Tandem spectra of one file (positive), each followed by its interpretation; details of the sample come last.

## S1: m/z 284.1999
strong (>30%): 173.0841 [C11H11NO+•] 284.2019 [precursor]
medium (5-30%): 144.0808 [C10H10N+] 174.0879 184.0757 [C12H10NO+] 186.0914 [C12H12NO+] 198.0914 [C13H12NO+]
weak (<5%): 145.0872 172.0758 [C11H10NO+] 185.0803 187.0980 199.0976 200.1069 [C13H14NO+] 212.1073 [C14H14NO+]
Call: Tentatively 3-methyl-2-[(E)-non-2-enyl]-1H-quinolin-4-one, CCCCCCC=CCc1[nH]c2ccccc2c(=O)c1C (C19H25NO, [M+H]+). Confidence 0.62. RT = 11.4 min.
Chance of each structure for C19H25NO [M+H]+: 3-methyl-2-[(E)-non-2-enyl]-1H-quinolin-4-one, CCCCCCC=CCc1[nH]c2ccccc2c(=O)c1C (0.62); 2-methyl-3-[(Z)-non-2-enyl]-1H-quinolin-4-one, CCCCCCC=CCc1c(C)[nH]c2ccccc2c1=O (0.06); not listed (0.32)

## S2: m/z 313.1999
strong (>30%): 125.0595 [C7H9O2+] 223.1689 [C14H23O2+]
medium (5-30%): 97.0645 [C6H9O+] 113.0596 [C6H9O2+] 126.0630 224.1727
weak (<5%): 79.0540 81.0698 93.0699 99.0438 107.0855 153.0905 163.1478 205.1581
Call: Likely formula C17H28O5 ([M+H]+, ion C17H29O5+). Confidence 0.73. RT = 11.6 min

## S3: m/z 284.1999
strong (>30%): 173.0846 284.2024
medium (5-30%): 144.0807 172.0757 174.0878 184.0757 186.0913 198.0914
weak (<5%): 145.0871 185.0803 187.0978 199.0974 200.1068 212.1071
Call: Low-mass fragments fit 144.0807 C10H10N+. No confident formula. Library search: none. RT = 10.9 min

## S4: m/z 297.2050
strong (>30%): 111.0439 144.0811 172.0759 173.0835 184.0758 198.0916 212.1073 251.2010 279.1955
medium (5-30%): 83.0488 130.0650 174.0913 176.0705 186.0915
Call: Mass differences fit H2O to 279.1955, CH2O2 to 251.2010. Low-mass fragments fit 144.0811 C10H10N+, 130.0650 C9H8N+, 111.0439 C6H7O2+, 83.0488 C5H7O+. No confident formula. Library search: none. RT = 11.4 min

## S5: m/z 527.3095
strong (>30%): 120.0442 [C7H6NO+]
medium (5-30%): 121.0475 138.0547 [C7H8NO2+] 264.1595 [C15H22NO3+]
weak (<5%): 92.0491 125.0962 127.1116 139.0585 246.1495 262.1443 [C15H20NO3+] 263.1463 265.1637
Call: Tentative composition C30H43N2O6+. Confidence 0.81. RT = 10.9 min.
Chance of each structure for C15H21NO3 [2M+H]+: N-octanoylanthranilic acid, CCCCCCCC(=O)Nc1ccccc1C(=O)O (0.26); octanoyl 2-aminobenzoate, CCCCCCCC(=O)OC(=O)c1ccccc1N (0.05); not listed (0.69)

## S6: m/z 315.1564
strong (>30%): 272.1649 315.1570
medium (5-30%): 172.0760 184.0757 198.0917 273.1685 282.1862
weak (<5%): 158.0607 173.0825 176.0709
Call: Tentative composition C17H24NaO4+. This ion alone may not settle the call. RT = 10.8 min

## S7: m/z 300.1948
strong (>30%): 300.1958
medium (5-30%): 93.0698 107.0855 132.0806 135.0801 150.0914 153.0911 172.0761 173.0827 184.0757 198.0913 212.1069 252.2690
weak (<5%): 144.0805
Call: Candidate ion formulas, none certain: C19H26NO2+ (81% of fragment height). If right, neutral C19H25NO2, [M+H]+. Under C19H26NO2+: fragments: 212.1069 C14H14NO+, 198.0913 C13H12NO+, 184.0757 C12H10NO+, 172.0761 C11H10NO+, 153.0911 C9H13O2+, 150.0914 C9H12NO+, 144.0805 C10H10N+, 135.0801 C9H11O+, 132.0806 C9H10N+, 107.0855 C8H11+, 93.0698 C7H9+. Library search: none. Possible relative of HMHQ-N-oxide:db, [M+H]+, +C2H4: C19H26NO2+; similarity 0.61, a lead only. RT = 10.8 min

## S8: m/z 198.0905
strong (>30%): 183.0681 [C12H9NO+•] 198.0912 [precursor]
medium (5-30%): 154.0656 [C11H8N+] 184.0739 196.0762
weak (<5%): 155.0727 [C11H9N+•] 167.0736 [C12H9N+•] 168.0803 [C12H10N+] 180.0805 [C13H10N+] 181.0875
Call: Likely formula C13H11NO ([M+H]+, ion C13H12NO+). Confidence 0.87. RT = 11.0 min

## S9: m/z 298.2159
strong (>30%): 159.0679 [C10H9NO+•] 298.2168 [precursor]
medium (5-30%): 160.0733 172.0758 [C11H10NO+] 173.0836 [C11H11NO+•] 184.0762 [C12H10NO+] 186.0914 [C12H12NO+] 198.0919 [C13H12NO+]
weak (<5%): 130.0652 [C9H8N+] 144.0810 [C10H10N+] 158.0601 [C10H8NO+] 174.0900 185.0825 199.0980
Call: Tentatively CCCCCCCCC=CCc1cc(=O)c2ccccc2[nH]1 or a related isomer (C20H27NO, [M+H]+). Confidence 0.52. RT = 11.7 min.
Chance of each structure for C20H27NO [M+H]+: CCCCCCCCC=CCc1cc(=O)c2ccccc2[nH]1 (0.52); 2-[(E)-dec-1-enyl]-1-methylquinolin-4-one, CCCCCCCCC=Cc1cc(=O)c2ccccc2n1C (0.06); 2-octyl-1-prop-1-enylquinolin-4-one, CC=Cn1c(CCCCCCCC)cc(=O)c2ccccc21 (0.04); not listed (0.38)

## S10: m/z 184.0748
strong (>30%): 184.0757 [precursor]
medium (5-30%): 129.0698 [C10H9+] 130.0650 [C9H8N+] 143.0733 [C10H9N+•] 154.0651 [C11H8N+] 155.0707 156.0800 [C11H10N+] 167.0730 [C12H9N+•]
weak (<5%): 115.0539 [C9H7+] 128.0612 [C10H8+•] 158.0950 166.0651 [C12H8N+]
Call: Tentatively Phenoxazine, c1ccc2c(c1)Nc1ccccc1O2 or a related isomer (C12H9NO, [M+H]+). Confidence 0.51. RT = 11.0 min.
Chance of each structure for C12H9NO [M+H]+: Phenoxazine, c1ccc2c(c1)Nc1ccccc1O2 (0.44); not listed (0.56)

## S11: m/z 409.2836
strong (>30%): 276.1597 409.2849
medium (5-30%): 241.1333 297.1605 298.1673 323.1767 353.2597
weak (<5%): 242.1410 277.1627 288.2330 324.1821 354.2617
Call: Tentative composition C26H37N2O2+. A better scan would help confirm this. RT = 11.6 min

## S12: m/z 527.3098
strong (>30%): 120.0441 [C7H6NO+]
medium (5-30%): 121.0474 138.0549 [C7H8NO2+] 264.1594 [C15H22NO3+]
weak (<5%): 92.0492 125.0957 [C8H13O+] 127.1116 [C8H15O+] 139.0585 246.1495 262.1438 [C15H20NO3+] 263.1468 265.1624
Call: Tentative composition C30H43N2O6+. Confidence 0.81. RT = 10.9 min.
Chance of each structure for C15H21NO3 [2M+H]+: N-octanoylanthranilic acid, CCCCCCCC(=O)Nc1ccccc1C(=O)O (0.26); octanoyl 2-aminobenzoate, CCCCCCCC(=O)OC(=O)c1ccccc1N (0.05); not listed (0.69)

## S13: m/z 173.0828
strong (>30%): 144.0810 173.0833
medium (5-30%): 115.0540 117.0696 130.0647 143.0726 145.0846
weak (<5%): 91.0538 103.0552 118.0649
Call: Low-mass fragments fit 144.0810 C10H10N+, 130.0647 C9H8N+, 117.0696 C9H9+, 115.0540 C9H7+. No confident formula. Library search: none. RT = 11.2 min

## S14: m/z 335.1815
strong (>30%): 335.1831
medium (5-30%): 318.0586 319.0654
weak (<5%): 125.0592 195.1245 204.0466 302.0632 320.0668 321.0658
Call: Tentative composition C17H28NaO5+. This ion alone may not settle the call. RT = 11.6 min

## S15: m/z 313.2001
strong (>30%): 125.0595 [C7H9O2+] 223.1691 [C14H23O2+]
medium (5-30%): 97.0645 [C6H9O+] 113.0597 [C6H9O2+] 126.0630 224.1722
weak (<5%): 79.0535 81.0693 93.0687 95.0851 99.0442 107.0850 163.1478 205.1587
Call: Likely formula C17H28O5 ([M+H]+, ion C17H29O5+). Confidence 0.73. RT = 11.6 min

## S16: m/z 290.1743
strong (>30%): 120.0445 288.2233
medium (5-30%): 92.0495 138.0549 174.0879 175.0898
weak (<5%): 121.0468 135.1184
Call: Tentative composition C17H24NO3+. RT = 11.7 min

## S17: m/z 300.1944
strong (>30%): 173.0834 [C11H11NO+•] 300.1960 [precursor]
medium (5-30%): 130.0651 [C9H8N+] 144.0805 [C10H10N+] 172.0757 [C11H10NO+] 174.0890 176.0706 [C10H10NO2+] 186.0912 [C12H12NO+] 198.0916 [C13H12NO+] 200.1072 [C13H14NO+]
weak (<5%): 158.0604 [C10H8NO+] 184.0760 [C12H10NO+] 187.0986 212.1071 [C14H14NO+]
Call: Tentatively 1-hydroxy-3-methyl-2-[(E)-non-2-enyl]quinolin-4-one, CCCCCCC=CCc1c(C)c(=O)c2ccccc2n1O (C19H25NO2, [M+H]+). Likely class: Quinolines and derivatives. Confidence 0.57. RT = 11.5 min.
Chance of each structure for C19H25NO2 [M+H]+: 1-hydroxy-3-methyl-2-[(E)-non-2-enyl]quinolin-4-one, CCCCCCC=CCc1c(C)c(=O)c2ccccc2n1O (0.57); not listed (0.43)

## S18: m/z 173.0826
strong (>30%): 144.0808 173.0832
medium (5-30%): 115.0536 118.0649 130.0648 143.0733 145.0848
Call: Low-mass fragments fit 144.0808 C10H10N+, 130.0648 C9H8N+, 118.0649 C8H8N+, 115.0536 C9H7+. No confident formula. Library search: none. RT = 11.2 min

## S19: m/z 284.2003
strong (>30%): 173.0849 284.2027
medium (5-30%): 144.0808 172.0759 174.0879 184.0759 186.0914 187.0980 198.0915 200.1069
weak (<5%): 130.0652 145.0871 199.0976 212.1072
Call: Low-mass fragments fit 144.0808 C10H10N+, 130.0652 C9H8N+. No confident formula. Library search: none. RT = 11.2 min

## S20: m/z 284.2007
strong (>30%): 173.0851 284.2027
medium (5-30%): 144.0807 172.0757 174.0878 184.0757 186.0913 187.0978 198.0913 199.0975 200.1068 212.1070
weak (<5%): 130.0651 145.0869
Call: Low-mass fragments fit 144.0807 C10H10N+, 130.0651 C9H8N+. No confident formula. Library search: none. RT = 11.1 min

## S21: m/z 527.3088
strong (>30%): 120.0442 [C7H6NO+]
medium (5-30%): 121.0474 125.0960 [C8H13O+] 138.0549 [C7H8NO2+] 262.1440 [C15H20NO3+] 264.1595 [C15H22NO3+]
weak (<5%): 92.0494 127.1114 139.0583 246.1486 263.1465 265.1626
Call: Tentative composition C30H43N2O6+. Confidence 0.81. RT = 10.9 min.
Chance of each structure for C15H21NO3 [2M+H]+: N-octanoylanthranilic acid, CCCCCCCC(=O)Nc1ccccc1C(=O)O (0.26); octanoyl 2-aminobenzoate, CCCCCCCC(=O)OC(=O)c1ccccc1N (0.05); not listed (0.69)

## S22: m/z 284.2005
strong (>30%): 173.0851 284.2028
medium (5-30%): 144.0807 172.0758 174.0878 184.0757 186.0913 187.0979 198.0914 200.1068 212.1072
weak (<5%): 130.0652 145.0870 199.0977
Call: Low-mass fragments fit 144.0807 C10H10N+, 130.0652 C9H8N+. No confident formula. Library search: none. RT = 11.2 min

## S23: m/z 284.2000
strong (>30%): 173.0835 [C11H11NO+•] 284.2009 [precursor]
medium (5-30%): 174.0878 184.0755 [C12H10NO+] 186.0908 [C12H12NO+] 198.0914 [C13H12NO+]
weak (<5%): 144.0807 [C10H10N+] 159.0676 172.0757 [C11H10NO+] 185.0809 187.0981 199.0977 200.1066 [C13H14NO+] 212.1073 [C14H14NO+]
Call: Tentatively 3-methyl-2-[(E)-non-2-enyl]-1H-quinolin-4-one, CCCCCCC=CCc1[nH]c2ccccc2c(=O)c1C (C19H25NO, [M+H]+). Likely class: Quinolines and derivatives. Confidence 0.62. RT = 10.9 min.
Chance of each structure for C19H25NO [M+H]+: 3-methyl-2-[(E)-non-2-enyl]-1H-quinolin-4-one, CCCCCCC=CCc1[nH]c2ccccc2c(=O)c1C (0.62); 2-methyl-3-[(Z)-non-2-enyl]-1H-quinolin-4-one, CCCCCCC=CCc1c(C)[nH]c2ccccc2c1=O (0.06); not listed (0.32)

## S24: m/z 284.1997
strong (>30%): 173.0840 [C11H11NO+•] 284.2016 [precursor]
medium (5-30%): 144.0808 [C10H10N+] 174.0879 184.0757 [C12H10NO+] 186.0913 [C12H12NO+] 198.0914 [C13H12NO+]
weak (<5%): 145.0872 172.0759 [C11H10NO+] 185.0804 187.0979 199.0974 200.1069 [C13H14NO+] 212.1071 [C14H14NO+]
Call: Tentatively 3-methyl-2-[(E)-non-2-enyl]-1H-quinolin-4-one, CCCCCCC=CCc1[nH]c2ccccc2c(=O)c1C (C19H25NO, [M+H]+). Likely class: Quinolines and derivatives. Confidence 0.62. RT = 11.5 min.
Chance of each structure for C19H25NO [M+H]+: 3-methyl-2-[(E)-non-2-enyl]-1H-quinolin-4-one, CCCCCCC=CCc1[nH]c2ccccc2c(=O)c1C (0.62); 2-methyl-3-[(Z)-non-2-enyl]-1H-quinolin-4-one, CCCCCCC=CCc1c(C)[nH]c2ccccc2c1=O (0.06); not listed (0.32)

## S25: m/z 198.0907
strong (>30%): 183.0679 [C12H9NO+•] 198.0912 [precursor]
medium (5-30%): 154.0648 [C11H8N+] 184.0728 196.0752
weak (<5%): 155.0706 156.0803 [C11H10N+] 167.0720 [C12H9N+•] 180.0803 [C13H10N+]
Call: Likely formula C13H11NO ([M+H]+, ion C13H12NO+). Confidence 0.87. RT = 10.9 min

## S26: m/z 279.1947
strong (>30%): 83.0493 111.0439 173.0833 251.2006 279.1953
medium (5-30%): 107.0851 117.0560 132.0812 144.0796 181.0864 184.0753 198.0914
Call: Mass differences fit CO to 251.2006. Low-mass fragments fit 111.0439 C6H7O2+, 107.0851 C8H11+, 83.0493 C5H7O+. No confident formula. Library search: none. RT = 11.4 min

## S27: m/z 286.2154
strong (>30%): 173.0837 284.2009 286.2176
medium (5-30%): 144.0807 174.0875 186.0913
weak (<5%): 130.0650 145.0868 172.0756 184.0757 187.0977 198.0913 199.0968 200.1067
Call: [M+H]+ of C19H27NO, probably HMNQ, CCCCCCCCCc1[nH]c2ccccc2c(=O)c1C. RT = 11.5 min

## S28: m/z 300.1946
strong (>30%): 173.0835 [C11H11NO+•] 298.2169 300.1960 [precursor]
medium (5-30%): 130.0648 [C9H8N+] 144.0809 [C10H10N+] 159.0679 [C10H9NO+•] 160.0729 172.0759 [C11H10NO+] 176.0705 [C10H10NO2+] 184.0761 [C12H10NO+] 186.0914 [C12H12NO+] 198.0915 [C13H12NO+] 200.1070 [C13H14NO+] 212.1073 [C14H14NO+]
Call: Likely formula C19H25NO2 ([M+H]+, ion C19H26NO2+). Likely class: Quinolines and derivatives. Confidence 0.99. RT = 11.7 min.
Chance of each structure for C19H25NO2 [M+H]+: 1-hydroxy-3-methyl-2-[(E)-non-2-enyl]quinolin-4-one, CCCCCCC=CCc1c(C)c(=O)c2ccccc2n1O (0.30); not listed (0.70)

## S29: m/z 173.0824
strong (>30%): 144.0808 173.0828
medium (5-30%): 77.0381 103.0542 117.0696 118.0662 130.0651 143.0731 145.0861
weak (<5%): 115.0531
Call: Mass differences fit CH2O to 143.0731. Low-mass fragments fit 144.0808 C10H10N+, 130.0651 C9H8N+, 117.0696 C9H9+, 103.0542 C8H7+. No confident formula. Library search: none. RT = 10.9 min

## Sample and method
Source: Burkholderia thailandensis
Mass spectrometer: impact II
Study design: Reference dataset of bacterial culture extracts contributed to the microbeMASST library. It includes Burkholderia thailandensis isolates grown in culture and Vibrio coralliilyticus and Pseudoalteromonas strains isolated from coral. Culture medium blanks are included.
Material: bacterial culture extract
MassIVE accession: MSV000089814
